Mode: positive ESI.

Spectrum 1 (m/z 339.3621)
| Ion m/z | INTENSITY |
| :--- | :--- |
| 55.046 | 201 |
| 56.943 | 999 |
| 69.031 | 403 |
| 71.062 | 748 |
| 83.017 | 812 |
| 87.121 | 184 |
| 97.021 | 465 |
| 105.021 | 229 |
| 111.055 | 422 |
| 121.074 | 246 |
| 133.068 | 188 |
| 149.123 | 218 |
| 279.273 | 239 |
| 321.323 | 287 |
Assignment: No confident match or formula. RT 3542 s.

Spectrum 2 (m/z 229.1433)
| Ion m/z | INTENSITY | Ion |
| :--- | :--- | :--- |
| 54.914 | 137 |  |
| 57.000 | 78 |  |
| 69.069 | 302 | C5H9+ |
| 83.027 | 54 |  |
| 88.067 | 147 |  |
| 95.117 | 120 |  |
| 100.088 | 999 |  |
| 105.063 | 47 |  |
| 108.018 | 456 |  |
| 114.086 | 153 |  |
| 115.062 | 170 |  |
| 150.920 | 88 |  |
| 200.955 | 56 |  |
| 211.042 | 48 |  |
Assignment: Ion formula probably C12H21O4+. RT 3542 s.

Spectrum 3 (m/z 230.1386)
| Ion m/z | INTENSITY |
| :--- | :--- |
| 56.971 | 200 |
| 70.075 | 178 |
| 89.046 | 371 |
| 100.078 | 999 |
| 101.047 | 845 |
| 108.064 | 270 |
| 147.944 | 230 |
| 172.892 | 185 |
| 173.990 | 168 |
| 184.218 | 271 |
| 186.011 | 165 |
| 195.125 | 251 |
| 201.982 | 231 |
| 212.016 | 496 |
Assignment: Ion formula probably C11H20NO4+. RT 3542 s.

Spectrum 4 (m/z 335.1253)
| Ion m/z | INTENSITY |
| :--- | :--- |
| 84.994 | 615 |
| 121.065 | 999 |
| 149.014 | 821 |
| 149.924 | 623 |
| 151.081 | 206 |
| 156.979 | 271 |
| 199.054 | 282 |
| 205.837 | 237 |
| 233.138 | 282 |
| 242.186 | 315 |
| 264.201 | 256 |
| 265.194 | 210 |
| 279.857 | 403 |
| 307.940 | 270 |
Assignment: No annotation. RT 3542 s.

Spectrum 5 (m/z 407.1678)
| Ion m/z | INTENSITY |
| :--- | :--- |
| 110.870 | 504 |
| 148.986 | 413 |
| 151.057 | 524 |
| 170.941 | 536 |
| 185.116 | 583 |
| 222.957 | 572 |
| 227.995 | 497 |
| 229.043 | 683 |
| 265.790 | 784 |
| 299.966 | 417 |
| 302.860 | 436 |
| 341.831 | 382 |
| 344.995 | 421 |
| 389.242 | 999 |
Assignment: Ion formula probably C19H28NaO8+. Much of the strong signal is not assigned to this ion. RT 3540 s.

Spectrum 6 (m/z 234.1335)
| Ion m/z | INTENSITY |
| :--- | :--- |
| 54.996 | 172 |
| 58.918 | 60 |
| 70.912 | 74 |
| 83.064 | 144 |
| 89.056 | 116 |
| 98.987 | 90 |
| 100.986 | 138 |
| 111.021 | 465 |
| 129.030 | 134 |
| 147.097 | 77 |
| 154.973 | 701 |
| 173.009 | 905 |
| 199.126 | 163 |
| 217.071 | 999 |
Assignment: Ion formula probably C10H20NO5+. A better scan would help confirm this. Much of the strong signal is not assigned to this ion. RT 3546 s.

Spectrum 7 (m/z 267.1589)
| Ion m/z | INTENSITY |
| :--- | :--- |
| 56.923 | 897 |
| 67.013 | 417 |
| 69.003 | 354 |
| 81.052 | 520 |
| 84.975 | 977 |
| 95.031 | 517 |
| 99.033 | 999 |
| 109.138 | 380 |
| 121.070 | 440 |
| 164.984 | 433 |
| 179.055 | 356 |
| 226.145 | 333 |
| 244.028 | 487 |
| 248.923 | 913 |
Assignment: Ion formula probably C15H23O4+. This ion alone may not settle the call. Much of the strong signal is not assigned to this ion. RT 3540 s.

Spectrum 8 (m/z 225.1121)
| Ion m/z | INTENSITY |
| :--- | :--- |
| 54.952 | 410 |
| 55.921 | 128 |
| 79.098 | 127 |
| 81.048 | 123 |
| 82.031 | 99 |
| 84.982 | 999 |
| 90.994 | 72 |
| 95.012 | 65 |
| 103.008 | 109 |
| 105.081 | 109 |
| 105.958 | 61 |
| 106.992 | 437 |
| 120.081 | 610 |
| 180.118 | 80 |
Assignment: Unknown. RT 3541 s.

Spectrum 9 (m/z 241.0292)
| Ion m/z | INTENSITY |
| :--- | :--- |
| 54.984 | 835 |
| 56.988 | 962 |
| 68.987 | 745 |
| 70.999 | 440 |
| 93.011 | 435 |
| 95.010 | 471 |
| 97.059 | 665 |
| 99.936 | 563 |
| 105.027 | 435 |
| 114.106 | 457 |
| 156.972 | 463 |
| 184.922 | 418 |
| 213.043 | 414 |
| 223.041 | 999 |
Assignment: No annotation. RT 3540 s.

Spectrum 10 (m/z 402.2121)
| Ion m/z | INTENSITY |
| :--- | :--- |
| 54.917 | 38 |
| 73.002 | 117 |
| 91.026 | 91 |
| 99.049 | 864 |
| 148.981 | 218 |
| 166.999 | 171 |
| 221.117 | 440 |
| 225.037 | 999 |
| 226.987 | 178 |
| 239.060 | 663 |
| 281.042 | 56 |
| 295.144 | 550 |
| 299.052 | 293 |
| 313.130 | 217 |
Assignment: Likely siloxane background ion. A better scan would help confirm this. RT 3542 s.

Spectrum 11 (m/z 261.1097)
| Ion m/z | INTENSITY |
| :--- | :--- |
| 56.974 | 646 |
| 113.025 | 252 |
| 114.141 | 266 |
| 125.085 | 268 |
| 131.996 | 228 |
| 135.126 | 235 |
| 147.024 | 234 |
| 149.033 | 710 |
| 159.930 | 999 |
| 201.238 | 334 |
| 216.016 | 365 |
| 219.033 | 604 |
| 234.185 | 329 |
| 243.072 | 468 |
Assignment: Ion formula probably C13H18NaO4+. This ion alone may not settle the call. Much of the strong signal is not assigned to this ion. RT 3541 s.

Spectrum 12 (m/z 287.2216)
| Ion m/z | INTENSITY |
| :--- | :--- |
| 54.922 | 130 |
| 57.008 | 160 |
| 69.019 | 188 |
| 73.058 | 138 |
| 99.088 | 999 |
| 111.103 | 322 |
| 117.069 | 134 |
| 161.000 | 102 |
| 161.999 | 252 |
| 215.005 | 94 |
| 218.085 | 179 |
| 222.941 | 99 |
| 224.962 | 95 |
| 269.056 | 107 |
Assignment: Ion formula probably C16H31O4+. A better scan would help confirm this. Much of the strong signal is not assigned to this ion. RT 3541 s.

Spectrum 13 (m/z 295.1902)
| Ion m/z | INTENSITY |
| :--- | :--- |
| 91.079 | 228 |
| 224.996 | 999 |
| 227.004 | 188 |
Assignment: Likely siloxane background ion. A better scan would help confirm this. RT 3540 s.

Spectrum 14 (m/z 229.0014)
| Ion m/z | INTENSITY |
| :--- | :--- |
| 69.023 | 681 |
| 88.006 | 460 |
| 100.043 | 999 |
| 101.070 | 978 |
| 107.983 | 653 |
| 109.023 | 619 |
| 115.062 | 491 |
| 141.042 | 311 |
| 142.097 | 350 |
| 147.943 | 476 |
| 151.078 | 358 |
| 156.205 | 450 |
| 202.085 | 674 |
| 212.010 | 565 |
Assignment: Unknown. RT 3544 s.

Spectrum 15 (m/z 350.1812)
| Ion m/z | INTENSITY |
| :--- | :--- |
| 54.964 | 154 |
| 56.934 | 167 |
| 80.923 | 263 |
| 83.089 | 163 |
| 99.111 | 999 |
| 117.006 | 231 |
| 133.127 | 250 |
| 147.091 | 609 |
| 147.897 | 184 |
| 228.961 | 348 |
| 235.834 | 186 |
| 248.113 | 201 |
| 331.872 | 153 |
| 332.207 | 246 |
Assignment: No confident match or formula. RT 3541 s.

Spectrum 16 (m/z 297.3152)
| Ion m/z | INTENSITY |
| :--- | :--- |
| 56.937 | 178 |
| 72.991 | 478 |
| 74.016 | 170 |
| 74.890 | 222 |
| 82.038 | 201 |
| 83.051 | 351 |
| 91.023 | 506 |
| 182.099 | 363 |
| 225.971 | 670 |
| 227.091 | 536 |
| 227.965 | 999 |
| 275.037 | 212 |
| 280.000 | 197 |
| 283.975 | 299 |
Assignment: No confident match or formula. RT 3542 s.

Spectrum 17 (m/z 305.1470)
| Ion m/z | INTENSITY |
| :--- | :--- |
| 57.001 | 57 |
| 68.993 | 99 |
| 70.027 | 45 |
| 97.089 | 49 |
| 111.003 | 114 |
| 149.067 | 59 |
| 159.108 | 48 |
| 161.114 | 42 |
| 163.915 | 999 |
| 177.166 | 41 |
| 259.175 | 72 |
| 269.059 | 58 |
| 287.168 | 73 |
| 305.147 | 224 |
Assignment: Ion formula probably C14H22N2NaO4+. This ion alone may not settle the call. Much of the strong signal is not assigned to this ion. RT 3540 s.

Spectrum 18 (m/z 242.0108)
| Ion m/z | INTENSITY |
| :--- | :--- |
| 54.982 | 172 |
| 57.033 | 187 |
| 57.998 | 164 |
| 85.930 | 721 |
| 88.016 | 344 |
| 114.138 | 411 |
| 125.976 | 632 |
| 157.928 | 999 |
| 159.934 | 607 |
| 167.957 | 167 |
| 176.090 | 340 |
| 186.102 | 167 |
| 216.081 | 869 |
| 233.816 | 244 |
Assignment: Not annotated. RT 3540 s.

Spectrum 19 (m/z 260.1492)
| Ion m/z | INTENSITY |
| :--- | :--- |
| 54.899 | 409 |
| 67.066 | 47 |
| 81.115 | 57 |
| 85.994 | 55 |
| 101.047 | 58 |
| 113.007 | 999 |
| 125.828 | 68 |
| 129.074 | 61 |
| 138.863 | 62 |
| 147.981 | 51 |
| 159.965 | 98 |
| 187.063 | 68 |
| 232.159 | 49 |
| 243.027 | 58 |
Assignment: Ion formula probably C12H22NO5+. Much of the strong signal is not assigned to this ion. RT 3541 s.

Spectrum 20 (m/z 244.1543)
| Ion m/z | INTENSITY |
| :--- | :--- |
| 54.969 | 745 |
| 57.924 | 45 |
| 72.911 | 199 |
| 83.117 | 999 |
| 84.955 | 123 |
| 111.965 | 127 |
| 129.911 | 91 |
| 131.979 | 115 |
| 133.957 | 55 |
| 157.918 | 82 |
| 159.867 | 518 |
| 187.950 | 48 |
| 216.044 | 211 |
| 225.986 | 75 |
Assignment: Ion formula probably C12H22NO4+. Much of the strong signal is not assigned to this ion. RT 3541 s.

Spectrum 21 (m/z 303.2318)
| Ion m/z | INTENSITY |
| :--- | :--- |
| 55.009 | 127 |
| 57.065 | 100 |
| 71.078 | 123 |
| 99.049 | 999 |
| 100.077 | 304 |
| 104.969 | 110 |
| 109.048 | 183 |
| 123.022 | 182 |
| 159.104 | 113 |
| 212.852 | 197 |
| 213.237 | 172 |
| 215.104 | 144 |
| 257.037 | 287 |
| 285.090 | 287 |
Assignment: Ion formula probably C20H31O2+. Much of the strong signal is not assigned to this ion. RT 3541 s.

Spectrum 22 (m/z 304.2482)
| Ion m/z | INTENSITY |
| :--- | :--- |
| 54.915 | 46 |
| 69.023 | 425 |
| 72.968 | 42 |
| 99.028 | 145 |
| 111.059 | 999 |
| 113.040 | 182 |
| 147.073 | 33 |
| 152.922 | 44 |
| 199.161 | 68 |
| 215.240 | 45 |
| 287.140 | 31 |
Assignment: Ion formula probably C16H34NO4+. A better scan would help confirm this. Much of the strong signal is not assigned to this ion. RT 3543 s.

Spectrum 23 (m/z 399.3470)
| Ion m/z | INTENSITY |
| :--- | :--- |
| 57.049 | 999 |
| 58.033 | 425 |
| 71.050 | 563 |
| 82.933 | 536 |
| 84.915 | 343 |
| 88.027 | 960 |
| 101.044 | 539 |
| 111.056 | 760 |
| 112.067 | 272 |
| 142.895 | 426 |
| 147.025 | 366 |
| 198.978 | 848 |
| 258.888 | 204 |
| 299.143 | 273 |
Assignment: Ion formula probably C24H47O4+. Much of the strong signal is not assigned to this ion. RT 3543 s.

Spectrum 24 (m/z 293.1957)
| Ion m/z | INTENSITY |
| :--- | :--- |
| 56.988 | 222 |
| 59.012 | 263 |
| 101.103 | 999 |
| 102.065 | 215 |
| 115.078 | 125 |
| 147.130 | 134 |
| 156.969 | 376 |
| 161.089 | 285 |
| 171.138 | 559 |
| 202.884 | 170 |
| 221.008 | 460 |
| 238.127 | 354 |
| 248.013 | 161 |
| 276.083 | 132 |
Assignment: Unassigned. RT 3541 s.

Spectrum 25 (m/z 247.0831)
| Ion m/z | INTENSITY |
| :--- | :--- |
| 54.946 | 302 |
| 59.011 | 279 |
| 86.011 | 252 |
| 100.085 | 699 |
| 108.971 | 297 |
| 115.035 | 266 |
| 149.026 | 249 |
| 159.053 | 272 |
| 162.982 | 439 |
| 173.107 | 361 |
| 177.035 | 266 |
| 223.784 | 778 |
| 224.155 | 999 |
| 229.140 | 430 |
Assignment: Unknown. RT 3540 s.

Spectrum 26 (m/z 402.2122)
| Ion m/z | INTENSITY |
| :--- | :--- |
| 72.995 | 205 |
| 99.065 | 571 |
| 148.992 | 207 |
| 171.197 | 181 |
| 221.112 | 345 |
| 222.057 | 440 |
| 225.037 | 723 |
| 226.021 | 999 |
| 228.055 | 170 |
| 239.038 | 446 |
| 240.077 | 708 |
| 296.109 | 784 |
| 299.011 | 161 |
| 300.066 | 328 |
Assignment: Likely siloxane background ion. A better scan would help confirm this. RT 3543 s.

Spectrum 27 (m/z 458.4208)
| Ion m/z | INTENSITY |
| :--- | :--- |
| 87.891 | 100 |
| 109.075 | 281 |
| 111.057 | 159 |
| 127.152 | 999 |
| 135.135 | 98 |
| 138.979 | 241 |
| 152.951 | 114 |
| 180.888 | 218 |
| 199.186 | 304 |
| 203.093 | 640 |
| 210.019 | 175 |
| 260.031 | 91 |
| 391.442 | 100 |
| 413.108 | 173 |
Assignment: Ion formula probably C27H56NO4+. Much of the strong signal is not assigned to this ion. RT 3541 s.

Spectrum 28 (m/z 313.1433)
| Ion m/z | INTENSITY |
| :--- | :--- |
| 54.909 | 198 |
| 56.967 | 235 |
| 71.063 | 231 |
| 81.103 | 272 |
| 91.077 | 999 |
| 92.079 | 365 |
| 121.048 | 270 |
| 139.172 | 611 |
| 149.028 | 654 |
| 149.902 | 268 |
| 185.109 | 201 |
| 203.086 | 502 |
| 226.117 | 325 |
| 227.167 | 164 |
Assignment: Ion formula probably C19H21O4+. Much of the strong signal is not assigned to this ion. RT 3542 s.

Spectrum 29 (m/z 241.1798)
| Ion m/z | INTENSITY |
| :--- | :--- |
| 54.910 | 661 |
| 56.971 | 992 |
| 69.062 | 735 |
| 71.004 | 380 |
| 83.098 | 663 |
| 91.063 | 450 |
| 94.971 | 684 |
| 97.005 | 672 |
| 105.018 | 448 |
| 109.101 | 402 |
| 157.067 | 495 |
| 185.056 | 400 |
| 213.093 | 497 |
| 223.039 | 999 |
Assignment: No confident match or formula. RT 3541 s.

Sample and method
Source: Homo sapiens
MS platform: Orbitrap Eclipse
Material: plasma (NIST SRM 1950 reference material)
Method: MS/MS in quadrupole linear ion trap
Study: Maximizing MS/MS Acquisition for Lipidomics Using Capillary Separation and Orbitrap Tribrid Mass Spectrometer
